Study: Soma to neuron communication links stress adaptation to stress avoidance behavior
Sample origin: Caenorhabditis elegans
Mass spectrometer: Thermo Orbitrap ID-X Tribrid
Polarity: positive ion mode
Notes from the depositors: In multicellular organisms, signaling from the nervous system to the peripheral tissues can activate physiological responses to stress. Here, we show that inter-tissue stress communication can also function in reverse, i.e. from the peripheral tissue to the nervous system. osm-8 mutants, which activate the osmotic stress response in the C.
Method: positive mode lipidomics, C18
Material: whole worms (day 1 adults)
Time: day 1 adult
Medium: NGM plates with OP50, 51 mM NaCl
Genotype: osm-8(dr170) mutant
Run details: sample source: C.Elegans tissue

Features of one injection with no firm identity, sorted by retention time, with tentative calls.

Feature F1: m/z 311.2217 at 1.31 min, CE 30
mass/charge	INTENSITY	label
292.7896	0.39
170.0864	0.38
153.0914	0.43	C9H13O2+
151.1482	0.45	C11H19+
137.1324	0.45	C10H17+
123.1170	1.00	C9H15+
113.0964	0.66	C7H13O+
111.0796	0.56	C7H11O+
109.1016	0.51	C8H13+
Annotation?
Tentative composition C18H31O4+. This scan alone may not settle the call. Confidence 0.84. The spectrum may be mixed.

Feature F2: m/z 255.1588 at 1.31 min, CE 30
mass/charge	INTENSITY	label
237.1831	1.00
195.1375	0.48	C12H19O2+
123.0807	0.61	C8H11O+
117.0056	0.46
111.0436	0.60	C6H7O2+
110.8745	0.48
109.1014	0.52	C8H13+
107.0855	0.52	C8H11+
Best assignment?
Tentative composition C14H23O4+. This scan alone may not settle the call. Confidence 0.72. The spectrum may be mixed.
Possible structures for C14H22O4 [M+H]+ (probability): CC(=O)OCC1C(C)C=CC(C)C1COC(C)=O, p=0.08; 7-deoxybotrylactone, CC1CC2(C)OC(C)(C1)C1(C)OC(=O)C(C)C2O1, p=0.03; other, p=0.89

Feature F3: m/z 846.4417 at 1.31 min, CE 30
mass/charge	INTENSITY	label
538.4412	0.03
415.2131	0.12	C27H29NO3+•
314.3693	0.03
281.1396	0.06
203.2128	0.03
184.0735	0.22	C9H12O4+•
147.0656	0.04
135.0805	0.26	C9H11O+
119.0853	1.00	C9H11+
What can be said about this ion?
Tentative composition C48H64NO12+. This ion alone may not settle the call. Confidence 0.71.

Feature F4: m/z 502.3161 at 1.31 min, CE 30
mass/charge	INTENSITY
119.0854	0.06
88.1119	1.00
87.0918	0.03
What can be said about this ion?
Ranked ion formulas (unconfirmed): C29H44NO6+, score 0.89. Low-mass fragments fit 119.0854 C9H11+, 88.1119 C5H14N+.

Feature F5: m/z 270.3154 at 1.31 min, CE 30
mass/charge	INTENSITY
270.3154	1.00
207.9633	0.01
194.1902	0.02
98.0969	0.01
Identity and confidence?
Tentative composition C18H40N+. This scan alone may not settle the call.

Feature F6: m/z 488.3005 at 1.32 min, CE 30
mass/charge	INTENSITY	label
477.7625	0.03
380.2123	0.03
119.0854	0.19	C9H11+
102.1273	0.15	C6H16N+
88.1121	0.05	C5H14N+
74.0963	1.00	C4H12N+
What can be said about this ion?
Tentative composition C28H42NO6+. This scan alone may not settle the call. Confidence 0.79.

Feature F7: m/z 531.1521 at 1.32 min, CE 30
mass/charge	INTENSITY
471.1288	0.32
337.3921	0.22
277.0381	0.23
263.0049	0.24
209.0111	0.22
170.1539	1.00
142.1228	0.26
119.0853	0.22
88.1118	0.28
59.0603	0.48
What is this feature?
Low-mass fragments fit 170.1539 C10H20NO+, 142.1228 C8H16NO+, 119.0853 C9H11+, 88.1118 C5H14N+, 59.0603 C2H7N2+.

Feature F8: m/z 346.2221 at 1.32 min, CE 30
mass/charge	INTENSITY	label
266.7241	0.65
113.0598	1.00	C6H9O2+
99.0446	0.74	C5H7O2+
88.1123	0.88	C5H14N+
What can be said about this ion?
Tentative composition C17H32NO6+. Confidence 0.89.

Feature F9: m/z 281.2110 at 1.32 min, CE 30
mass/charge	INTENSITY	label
281.2118	0.12	C17H29O3+ precursor
135.0803	1.00	C9H11O+
133.0647	0.27	C9H9O+
129.0544	0.14	C6H9O3+
113.0596	0.17	C6H9O2+
111.0439	0.13	C6H7O2+
107.0856	0.14	C8H11+
104.9918	0.33
83.0492	0.16	C5H7O+
69.0335	0.14	C4H5O+
Which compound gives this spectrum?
Tentative composition C17H29O3+. Confidence 0.85. The spectrum may be mixed.

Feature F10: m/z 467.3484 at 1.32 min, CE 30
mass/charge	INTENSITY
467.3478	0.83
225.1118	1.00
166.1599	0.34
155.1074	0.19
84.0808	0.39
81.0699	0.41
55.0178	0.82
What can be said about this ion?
Ranked ion formulas (unconfirmed): C26H47N2O5+, score 0.38. Low-mass fragments fit 84.0808 C5H10N+, 81.0699 C6H9+, 55.0178 C3H3O+. Possible markers: 84.0808 (lysine or pipecolate immonium).

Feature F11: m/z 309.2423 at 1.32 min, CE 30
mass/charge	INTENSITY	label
165.1249	0.53
158.9175	0.58
137.0961	0.59	C9H13O+
123.1168	0.62	C9H15+
109.1015	1.00	C8H13+
97.0999	0.59
83.0859	0.77	C6H11+
59.0491	0.82	C3H7O+
52.9244	0.56
Identity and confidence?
Tentative composition C19H33O3+. Confidence 0.83. The spectrum may be mixed.
Possible structures for C19H32O3 [M+H]+ (probability): 3-pentadec-1-enyloxolane-2,5-dione, CCCCCCCCCCCCCC=CC1CC(=O)OC1=O, p=0.16; 3-[(Z)-dec-1-enyl]oxecane-2,10-dione, CCCCCCCCC=CC1CCCCCCC(=O)OC1=O, p=0.03; other, p=0.81

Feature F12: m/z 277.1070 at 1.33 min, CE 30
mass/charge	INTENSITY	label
277.1064	0.64	C15H17O5+ precursor
149.0233	1.00	C8H5O3+
125.1325	0.48
What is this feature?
Composition C15H17O5+; not identified further. This scan alone may not settle the call. Confidence 0.97. The spectrum may be mixed.

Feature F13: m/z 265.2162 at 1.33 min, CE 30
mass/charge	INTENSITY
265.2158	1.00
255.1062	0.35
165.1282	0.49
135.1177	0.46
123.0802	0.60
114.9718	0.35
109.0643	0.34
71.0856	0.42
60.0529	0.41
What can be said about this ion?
Tentative composition C17H29O2+. This scan alone may not settle the call.

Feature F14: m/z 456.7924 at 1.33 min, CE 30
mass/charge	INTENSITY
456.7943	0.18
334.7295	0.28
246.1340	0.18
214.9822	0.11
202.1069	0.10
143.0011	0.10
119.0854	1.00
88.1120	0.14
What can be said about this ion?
Low-mass fragments fit 119.0854 C9H11+, 88.1120 C5H14N+. The spectrum may be mixed.

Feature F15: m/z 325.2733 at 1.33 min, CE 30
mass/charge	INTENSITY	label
307.2646	0.54
137.1327	1.00	C10H17+
127.1118	0.53	C8H15O+
123.1165	0.85	C9H15+
123.0799	0.52	C8H11O+
121.1010	0.88	C9H13+
113.0958	0.73	C7H13O+
111.0438	0.65	C6H7O2+
109.1012	0.91	C8H13+
66.0888	0.46
What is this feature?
Tentative composition C20H37O3+. Confidence 0.76. The spectrum may be mixed.
Possible structures for C20H36O3 [M+H]+ (probability): CC1(C(O)CO)CCC2(C)C(CCC3(O)C2CCCC3(C)C)C1, p=0.16; other, p=0.84
